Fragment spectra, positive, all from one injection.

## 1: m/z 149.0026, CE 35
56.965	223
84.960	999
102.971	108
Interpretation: Likely inorganic or metal-containing ion. The spectrum may be mixed. Observed at 7.6 min.

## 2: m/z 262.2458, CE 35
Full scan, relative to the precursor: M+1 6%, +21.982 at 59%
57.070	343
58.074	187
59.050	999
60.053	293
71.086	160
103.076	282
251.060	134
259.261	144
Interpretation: C15H33O3+; most likely C15H32O3 as [M+H]+. No structure assigned. Likely class: Organooxygen compounds. The selected precursor is its M+1 isotope peak. Observed at 7.6 min.

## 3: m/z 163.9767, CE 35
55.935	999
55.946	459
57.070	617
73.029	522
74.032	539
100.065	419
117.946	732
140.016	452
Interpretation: Likely iron adduct ion: FeC3H8O4+. This scan alone may not settle the call. Observed at 7.6 min.

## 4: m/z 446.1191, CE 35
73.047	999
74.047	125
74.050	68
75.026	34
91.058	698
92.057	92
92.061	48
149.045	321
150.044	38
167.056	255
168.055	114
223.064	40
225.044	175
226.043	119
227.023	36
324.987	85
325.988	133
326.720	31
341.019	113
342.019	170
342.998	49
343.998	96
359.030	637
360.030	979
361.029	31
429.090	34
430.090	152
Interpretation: Likely siloxane background ion. Observed at 7.6 min.

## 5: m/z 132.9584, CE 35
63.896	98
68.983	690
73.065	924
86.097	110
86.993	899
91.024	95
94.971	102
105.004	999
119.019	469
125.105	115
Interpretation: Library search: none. No confident formula. The spectrum may be mixed. Observed at 7.6 min.

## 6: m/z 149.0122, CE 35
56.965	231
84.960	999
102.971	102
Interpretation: Likely calcium adduct ion: CaC3H9O4+. The spectrum may be mixed. Observed at 7.6 min.

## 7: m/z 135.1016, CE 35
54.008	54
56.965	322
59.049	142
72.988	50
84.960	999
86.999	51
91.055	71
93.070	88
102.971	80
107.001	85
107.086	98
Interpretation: Best ion formula, uncertain: C6H15O3+. Much of the strong signal is not assigned to this ion. The spectrum may be mixed. Observed at 7.6 min.

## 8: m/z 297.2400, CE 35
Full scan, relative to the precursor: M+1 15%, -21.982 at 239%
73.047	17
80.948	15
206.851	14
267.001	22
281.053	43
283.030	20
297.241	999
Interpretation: The ion is C16H34NaO3+. This ion alone may not settle the call. Observed at 7.6 min.

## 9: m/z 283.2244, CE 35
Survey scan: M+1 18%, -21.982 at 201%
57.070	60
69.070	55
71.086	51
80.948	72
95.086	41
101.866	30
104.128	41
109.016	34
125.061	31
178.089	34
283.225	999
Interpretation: The ion is C15H32NaO3+. This ion alone may not settle the call. Observed at 7.6 min.

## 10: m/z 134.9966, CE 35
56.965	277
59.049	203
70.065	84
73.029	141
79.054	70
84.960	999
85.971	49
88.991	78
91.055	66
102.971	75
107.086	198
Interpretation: Likely calcium adduct ion: CaC2H7O4+. The spectrum may be mixed. Observed at 7.6 min.

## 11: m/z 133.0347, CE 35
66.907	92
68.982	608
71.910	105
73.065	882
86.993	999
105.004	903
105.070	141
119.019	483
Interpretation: Likely magnesium adduct ion: MgC3H9O4+. The spectrum may be mixed. Observed at 7.6 min.

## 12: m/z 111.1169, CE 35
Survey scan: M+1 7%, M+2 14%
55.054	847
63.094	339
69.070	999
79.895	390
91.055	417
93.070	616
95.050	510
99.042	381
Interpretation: The ion is C8H15+. Observed at 7.6 min.

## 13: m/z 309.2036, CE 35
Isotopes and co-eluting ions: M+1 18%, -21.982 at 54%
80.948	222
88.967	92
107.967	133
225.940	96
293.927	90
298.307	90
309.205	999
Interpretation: The ion is C16H30NaO4+. This ion alone may not settle the call. Observed at 7.6 min.

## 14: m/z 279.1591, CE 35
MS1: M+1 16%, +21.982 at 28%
57.070	115	C4H9+
59.049	36
121.029	57	C7H5O2+
149.024	999	C8H5O3+
219.058	35
Interpretation: [M+H]+ of C16H22O4; probably Dibutyl phthalate, CCCCOC(=O)c1ccccc1C(=O)OCCCC or a near isomer. Observed at 7.6 min.
Candidates for C16H22O4 [M+H]+, with the chance of each: Dibutyl phthalate, CCCCOC(=O)c1ccccc1C(=O)OCCCC, p=81%; Diisobutyl phthalate, CC(C)COC(=O)c1ccccc1C(=O)OCC(C)C, p=6%; not listed, p=13%

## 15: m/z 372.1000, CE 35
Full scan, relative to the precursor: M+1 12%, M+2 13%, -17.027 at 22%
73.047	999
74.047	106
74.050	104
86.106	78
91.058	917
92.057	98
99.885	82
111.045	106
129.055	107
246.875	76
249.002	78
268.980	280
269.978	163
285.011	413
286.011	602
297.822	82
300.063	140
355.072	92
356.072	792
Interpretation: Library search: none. No confident formula. Low-mass fragments fit 129.055 C6H9O3+, 111.045 C6H7O2+. Observed at 7.6 min.

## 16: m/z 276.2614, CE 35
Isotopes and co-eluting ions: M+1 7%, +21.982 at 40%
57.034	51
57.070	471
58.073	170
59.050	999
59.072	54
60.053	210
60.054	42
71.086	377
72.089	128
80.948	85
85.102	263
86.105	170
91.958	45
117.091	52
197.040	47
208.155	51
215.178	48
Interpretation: C16H35O3+; most likely C16H34O3 as [M+H]+. No structure assigned. The selected precursor is its M+1 isotope peak. Observed at 7.6 min.

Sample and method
Source: Vibrio cholerae
Acquired on: Thermo Fusion Orbitrap
Strain: N16961 background
Method: rp pos
Material: bacterial cells
Sample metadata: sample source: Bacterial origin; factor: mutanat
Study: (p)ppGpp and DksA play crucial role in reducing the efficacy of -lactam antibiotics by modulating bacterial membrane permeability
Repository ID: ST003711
